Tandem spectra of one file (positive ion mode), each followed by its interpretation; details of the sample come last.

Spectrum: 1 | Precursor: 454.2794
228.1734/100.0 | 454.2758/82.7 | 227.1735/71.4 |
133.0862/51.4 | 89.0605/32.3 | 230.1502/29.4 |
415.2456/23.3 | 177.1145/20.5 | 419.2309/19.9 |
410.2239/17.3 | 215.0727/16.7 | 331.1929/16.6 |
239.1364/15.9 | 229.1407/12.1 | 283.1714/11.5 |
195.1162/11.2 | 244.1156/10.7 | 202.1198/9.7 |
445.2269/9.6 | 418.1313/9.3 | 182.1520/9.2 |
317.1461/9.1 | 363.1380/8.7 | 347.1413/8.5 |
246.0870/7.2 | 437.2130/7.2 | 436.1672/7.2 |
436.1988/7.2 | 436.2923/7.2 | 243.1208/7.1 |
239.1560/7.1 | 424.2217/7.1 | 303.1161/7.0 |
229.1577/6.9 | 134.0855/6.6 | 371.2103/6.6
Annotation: Low-mass fragments fit 133.0862 C6H13O3+, 89.0605 C4H9O2+. Often a marker: 133.0862 (polyethylene glycol unit), 89.0605 (polyethylene glycol unit); isomers are possible. Retention 868 s.

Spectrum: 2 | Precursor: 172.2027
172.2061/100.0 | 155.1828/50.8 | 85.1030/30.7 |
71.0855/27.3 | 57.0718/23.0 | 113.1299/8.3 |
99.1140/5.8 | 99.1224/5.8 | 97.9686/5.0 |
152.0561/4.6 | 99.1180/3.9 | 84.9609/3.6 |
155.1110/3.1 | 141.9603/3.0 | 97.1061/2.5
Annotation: Precursor loses C3H9N to 113.1299. Retention 869 s.

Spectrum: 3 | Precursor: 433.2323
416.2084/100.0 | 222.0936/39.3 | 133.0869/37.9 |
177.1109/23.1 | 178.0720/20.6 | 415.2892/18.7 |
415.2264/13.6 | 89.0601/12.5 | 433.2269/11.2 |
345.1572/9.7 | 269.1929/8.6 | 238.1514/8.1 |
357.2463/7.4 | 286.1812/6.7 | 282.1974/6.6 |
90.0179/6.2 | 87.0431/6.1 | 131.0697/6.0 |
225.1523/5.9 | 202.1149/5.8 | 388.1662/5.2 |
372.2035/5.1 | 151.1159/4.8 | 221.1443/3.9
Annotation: Precursor loses NH3 to 416.2084, H2O to 415.2264. Low-mass fragments fit 89.0601 C4H9O2+, 87.0431 C4H7O2+. Retention 870 s.

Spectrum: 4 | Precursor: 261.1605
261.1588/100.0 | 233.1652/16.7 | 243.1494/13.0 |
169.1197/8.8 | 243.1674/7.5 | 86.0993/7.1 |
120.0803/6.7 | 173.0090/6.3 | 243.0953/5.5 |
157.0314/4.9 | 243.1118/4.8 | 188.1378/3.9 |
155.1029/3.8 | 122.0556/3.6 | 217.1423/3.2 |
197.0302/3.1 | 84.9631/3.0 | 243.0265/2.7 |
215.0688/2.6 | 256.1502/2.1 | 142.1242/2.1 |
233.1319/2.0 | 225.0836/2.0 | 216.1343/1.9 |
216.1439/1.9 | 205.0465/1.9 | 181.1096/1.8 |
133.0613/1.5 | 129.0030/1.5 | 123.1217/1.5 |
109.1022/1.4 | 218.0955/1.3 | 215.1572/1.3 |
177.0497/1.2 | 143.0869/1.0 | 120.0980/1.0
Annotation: Precursor loses C2H4 to 233.1319. Low-mass fragments fit 120.0803 C8H10N+. Often a marker: 120.0803 (phenylalanine immonium); isomers are possible. Retention 873 s.

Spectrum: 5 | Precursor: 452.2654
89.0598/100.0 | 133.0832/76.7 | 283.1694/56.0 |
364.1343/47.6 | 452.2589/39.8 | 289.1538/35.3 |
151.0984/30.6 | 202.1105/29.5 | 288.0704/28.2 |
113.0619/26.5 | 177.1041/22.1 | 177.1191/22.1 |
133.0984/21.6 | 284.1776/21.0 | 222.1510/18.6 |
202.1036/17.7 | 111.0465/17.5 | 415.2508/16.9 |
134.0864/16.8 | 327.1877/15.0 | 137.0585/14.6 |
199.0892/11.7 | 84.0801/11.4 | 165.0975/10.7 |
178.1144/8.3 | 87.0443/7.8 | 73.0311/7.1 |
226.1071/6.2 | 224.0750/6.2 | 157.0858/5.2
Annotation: Low-mass fragments fit 89.0598 C4H9O2+, 87.0443 C4H7O2+, 84.0801 C5H10N+. Often a marker: 89.0598 (polyethylene glycol unit); isomers are possible. Retention 874 s.

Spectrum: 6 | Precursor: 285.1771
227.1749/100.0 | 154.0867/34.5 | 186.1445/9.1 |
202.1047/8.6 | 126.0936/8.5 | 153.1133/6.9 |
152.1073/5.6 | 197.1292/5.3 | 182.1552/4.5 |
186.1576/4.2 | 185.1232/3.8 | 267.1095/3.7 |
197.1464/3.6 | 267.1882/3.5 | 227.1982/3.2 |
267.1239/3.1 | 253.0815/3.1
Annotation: Tentative formulas, best first: C14H25N2O4+ (score 0.11, explains 41%). Retention 875 s.

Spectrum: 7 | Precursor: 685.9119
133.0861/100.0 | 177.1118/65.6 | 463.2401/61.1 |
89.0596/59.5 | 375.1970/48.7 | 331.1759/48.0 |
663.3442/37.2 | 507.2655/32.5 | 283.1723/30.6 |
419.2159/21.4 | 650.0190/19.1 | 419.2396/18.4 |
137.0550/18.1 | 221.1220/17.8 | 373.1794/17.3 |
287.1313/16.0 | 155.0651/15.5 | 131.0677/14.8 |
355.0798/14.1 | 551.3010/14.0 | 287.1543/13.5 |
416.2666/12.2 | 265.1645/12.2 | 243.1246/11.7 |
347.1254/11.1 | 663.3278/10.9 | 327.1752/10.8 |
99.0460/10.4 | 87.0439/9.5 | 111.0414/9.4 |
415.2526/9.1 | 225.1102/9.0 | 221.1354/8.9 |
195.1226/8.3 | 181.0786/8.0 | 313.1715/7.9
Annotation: Low-mass fragments fit 133.0861 C6H13O3+, 89.0596 C4H9O2+, 87.0439 C4H7O2+. Often a marker: 133.0861 (polyethylene glycol unit), 89.0596 (polyethylene glycol unit); isomers are possible. Retention 876 s.

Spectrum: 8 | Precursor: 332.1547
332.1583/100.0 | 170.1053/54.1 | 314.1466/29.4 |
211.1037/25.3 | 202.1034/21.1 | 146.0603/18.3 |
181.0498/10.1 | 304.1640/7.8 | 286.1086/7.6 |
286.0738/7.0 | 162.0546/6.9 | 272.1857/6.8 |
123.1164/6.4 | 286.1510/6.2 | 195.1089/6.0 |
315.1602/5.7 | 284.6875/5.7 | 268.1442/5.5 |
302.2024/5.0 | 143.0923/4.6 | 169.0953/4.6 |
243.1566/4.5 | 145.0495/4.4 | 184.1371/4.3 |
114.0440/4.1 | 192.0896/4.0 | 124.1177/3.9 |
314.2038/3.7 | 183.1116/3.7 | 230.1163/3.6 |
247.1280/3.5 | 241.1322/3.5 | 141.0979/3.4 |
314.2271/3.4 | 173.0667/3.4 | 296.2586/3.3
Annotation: Precursor loses H2O to 314.1466, CH2O2 to 286.1510, C6H10O5 to 170.1053. Low-mass fragments fit 123.1164 C9H15+. Retention 877 s.

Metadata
Organism or sample type: Aspergillus sydowii
Mass spectrometer: TripleTOF 5600
Time: 4 days
Treatment: 5.13 M NaCl
Method: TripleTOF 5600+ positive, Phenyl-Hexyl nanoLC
Material: culture supernatant
Strain: EXF-12860
Dataset: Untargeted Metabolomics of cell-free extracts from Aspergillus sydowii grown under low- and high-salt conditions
